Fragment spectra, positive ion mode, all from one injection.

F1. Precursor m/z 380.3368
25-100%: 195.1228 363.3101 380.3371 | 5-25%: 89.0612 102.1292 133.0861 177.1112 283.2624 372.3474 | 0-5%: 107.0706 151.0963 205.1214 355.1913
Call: Neutral losses: NH3 to 363.3101. [M+NH4]+ of C20H42O5; probably 3,6,9,12-Tetraoxatetracosan-1-ol, CCCCCCCCCCCCOCCOCCOCCOCCO or a near isomer. Class: Organooxygen compounds. (p = 0.79). Elutes at 105 s.
Ranked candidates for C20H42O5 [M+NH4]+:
3,6,9,12-Tetraoxatetracosan-1-ol, CCCCCCCCCCCCOCCOCCOCCOCCO (79%)
2-[2-[2-[2-(3-methylundecoxy)ethoxy]ethoxy]ethoxy]ethanol, CCCCCCCCC(C)CCOCCOCCOCCOCCO (4%)
none of these (17%)

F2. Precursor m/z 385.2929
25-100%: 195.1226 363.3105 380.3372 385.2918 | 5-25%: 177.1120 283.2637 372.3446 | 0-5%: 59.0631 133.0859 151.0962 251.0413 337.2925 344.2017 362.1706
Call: [M+Na]+ of C20H42O5; probably 3,6,9,12-Tetraoxatetracosan-1-ol, CCCCCCCCCCCCOCCOCCOCCOCCO or a near isomer. Elutes at 105 s.

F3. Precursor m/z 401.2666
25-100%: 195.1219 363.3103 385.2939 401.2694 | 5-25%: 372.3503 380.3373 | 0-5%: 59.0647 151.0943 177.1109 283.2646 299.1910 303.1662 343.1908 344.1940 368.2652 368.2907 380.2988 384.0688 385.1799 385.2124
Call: The ion is C20H42KO5+. Another ion of the same compound would help confirm this. Much of the strong signal is not assigned to this ion. Elutes at 106 s.

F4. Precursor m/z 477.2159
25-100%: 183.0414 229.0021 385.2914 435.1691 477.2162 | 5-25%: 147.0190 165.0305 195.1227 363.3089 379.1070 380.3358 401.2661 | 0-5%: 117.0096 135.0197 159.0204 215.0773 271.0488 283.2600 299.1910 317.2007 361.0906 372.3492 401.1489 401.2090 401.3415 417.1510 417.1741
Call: Neutral losses: C3H6 to 435.1691. Ion formula probably C22H39O7P2+. (p = 0.74). Elutes at 106 s.

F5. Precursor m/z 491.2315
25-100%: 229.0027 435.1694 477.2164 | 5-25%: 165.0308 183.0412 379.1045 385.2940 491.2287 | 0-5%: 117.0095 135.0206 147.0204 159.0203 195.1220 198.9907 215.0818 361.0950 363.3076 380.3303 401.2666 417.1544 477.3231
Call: Neutral losses: C4H8 to 435.1694. Ion formula probably C23H41O7P2+. (p = 0.59). Elutes at 106 s.

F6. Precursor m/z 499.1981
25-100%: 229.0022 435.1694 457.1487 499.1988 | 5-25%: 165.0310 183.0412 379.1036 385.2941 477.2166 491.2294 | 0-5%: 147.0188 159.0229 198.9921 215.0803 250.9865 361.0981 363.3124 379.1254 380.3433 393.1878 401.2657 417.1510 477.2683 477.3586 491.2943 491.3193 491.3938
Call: Ion formula probably C22H38NaO7P2+. Another ion of the same compound would help confirm this. (p = 0.73). Elutes at 106 s.

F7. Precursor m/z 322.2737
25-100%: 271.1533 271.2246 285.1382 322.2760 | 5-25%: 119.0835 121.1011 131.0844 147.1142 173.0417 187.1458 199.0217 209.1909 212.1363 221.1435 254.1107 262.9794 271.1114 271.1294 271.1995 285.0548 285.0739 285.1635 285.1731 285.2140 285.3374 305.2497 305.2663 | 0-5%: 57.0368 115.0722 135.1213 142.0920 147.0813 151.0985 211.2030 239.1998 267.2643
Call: The ion is C20H36NO2+. Much of the strong signal is not assigned to this ion. Elutes at 108 s.

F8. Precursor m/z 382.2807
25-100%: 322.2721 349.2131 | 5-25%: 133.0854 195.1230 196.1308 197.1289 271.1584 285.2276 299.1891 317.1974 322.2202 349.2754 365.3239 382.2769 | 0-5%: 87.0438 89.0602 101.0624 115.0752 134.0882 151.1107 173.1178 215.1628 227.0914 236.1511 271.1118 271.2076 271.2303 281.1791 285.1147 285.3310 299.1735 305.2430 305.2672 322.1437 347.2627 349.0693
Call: Ion formula probably C18H40NO7+. The call may need more than this one scan. Much of the strong signal is not assigned to this ion. Elutes at 108 s.

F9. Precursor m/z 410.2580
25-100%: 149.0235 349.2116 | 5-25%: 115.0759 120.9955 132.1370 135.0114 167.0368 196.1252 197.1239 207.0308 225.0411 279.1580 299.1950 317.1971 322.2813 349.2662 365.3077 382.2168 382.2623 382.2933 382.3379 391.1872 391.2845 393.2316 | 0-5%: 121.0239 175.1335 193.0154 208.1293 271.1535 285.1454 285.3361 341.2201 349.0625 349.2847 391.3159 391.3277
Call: Neutral losses: NH3 to 393.2316. Low-mass fragments fit 115.0759 C6H11O2+. Elutes at 108 s.

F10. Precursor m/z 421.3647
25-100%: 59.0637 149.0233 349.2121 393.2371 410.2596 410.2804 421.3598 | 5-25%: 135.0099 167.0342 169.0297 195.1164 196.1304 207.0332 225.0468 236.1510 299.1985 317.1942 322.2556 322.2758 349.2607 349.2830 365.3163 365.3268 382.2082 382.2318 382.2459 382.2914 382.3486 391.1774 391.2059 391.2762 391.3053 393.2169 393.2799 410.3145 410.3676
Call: Ion formula probably C22H49N2O5+. Another ion of the same compound would help confirm this. Much of the strong signal is not assigned to this ion. Elutes at 109 s.

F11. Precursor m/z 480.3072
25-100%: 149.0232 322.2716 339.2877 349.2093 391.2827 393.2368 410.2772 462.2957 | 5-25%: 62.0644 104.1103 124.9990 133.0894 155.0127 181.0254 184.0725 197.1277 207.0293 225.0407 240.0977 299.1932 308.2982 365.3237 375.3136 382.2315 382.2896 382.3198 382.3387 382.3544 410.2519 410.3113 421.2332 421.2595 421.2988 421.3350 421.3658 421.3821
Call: Neutral losses: H2O to 462.2957, C3H9N to 421.2332, C2H8NO4P to 339.2877. Ion formula probably C23H47NO7P+. This scan alone may not settle the call. Elutes at 109 s.

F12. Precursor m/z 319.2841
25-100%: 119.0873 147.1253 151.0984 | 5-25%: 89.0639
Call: Ion formula probably C18H39O4+. Another ion of the same compound would help confirm this. Much of the strong signal is not assigned to this ion. Elutes at 110 s.

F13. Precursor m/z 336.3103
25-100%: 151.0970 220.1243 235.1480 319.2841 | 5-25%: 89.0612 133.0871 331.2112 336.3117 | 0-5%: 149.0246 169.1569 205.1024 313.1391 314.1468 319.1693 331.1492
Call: Neutral losses: NH3 to 319.2841. Tentatively Triethylene Glycol Monododecyl Ether, CCCCCCCCCCCCOCCOCCOCCO or a related isomer (C18H38O4, [M+NH4]+). Class: Organooxygen compounds. This scan alone may not settle the call. (p = 0.65). Elutes at 110 s.
Ranked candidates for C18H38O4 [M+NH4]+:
Triethylene Glycol Monododecyl Ether, CCCCCCCCCCCCOCCOCCOCCO (65%)
2-[2-[2-(10-methylundecoxy)ethoxy]ethoxy]ethanol, CC(C)CCCCCCCCCOCCOCCOCCO (5%)
2-[2-[2-(3-methylundecoxy)ethoxy]ethoxy]ethanol, CCCCCCCCC(C)CCOCCOCCOCCO (4%)
2-[2-[2-(9-methylundecoxy)ethoxy]ethoxy]ethanol, CCC(C)CCCCCCCCOCCOCCOCCO (4%)
2-[2-[2-(5-methylundecoxy)ethoxy]ethoxy]ethanol, CCCCCCC(C)CCCCOCCOCCOCCO (3%)
none of these (19%)

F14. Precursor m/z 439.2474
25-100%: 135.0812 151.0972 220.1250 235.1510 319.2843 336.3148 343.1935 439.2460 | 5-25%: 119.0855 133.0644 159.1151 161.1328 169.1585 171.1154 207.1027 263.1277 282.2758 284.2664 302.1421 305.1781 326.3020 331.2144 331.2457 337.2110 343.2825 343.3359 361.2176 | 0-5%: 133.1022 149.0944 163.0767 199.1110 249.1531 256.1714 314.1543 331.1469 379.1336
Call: Ion formula probably C27H35O5+. Elutes at 111 s.

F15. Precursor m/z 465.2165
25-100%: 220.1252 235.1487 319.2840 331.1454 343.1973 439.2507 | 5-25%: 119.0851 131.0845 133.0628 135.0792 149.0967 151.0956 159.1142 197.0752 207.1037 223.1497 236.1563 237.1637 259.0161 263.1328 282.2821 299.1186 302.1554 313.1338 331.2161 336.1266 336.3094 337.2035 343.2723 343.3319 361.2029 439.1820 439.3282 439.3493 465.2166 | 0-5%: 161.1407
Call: Low-mass fragments fit 149.0967 C10H13O+, 119.0851 C9H11+. Elutes at 111 s.

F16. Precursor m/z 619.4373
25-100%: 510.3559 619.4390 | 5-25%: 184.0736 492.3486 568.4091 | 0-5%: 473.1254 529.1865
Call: Ion formula probably C31H64NaO10+. Another ion of the same compound would help confirm this. Much of the strong signal is not assigned to this ion. Elutes at 112 s.

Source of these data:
Organism: Mus musculus
Time: 1 year old
Method: QTOF positive mode
Material: retinal tissue
Sex: male
Study: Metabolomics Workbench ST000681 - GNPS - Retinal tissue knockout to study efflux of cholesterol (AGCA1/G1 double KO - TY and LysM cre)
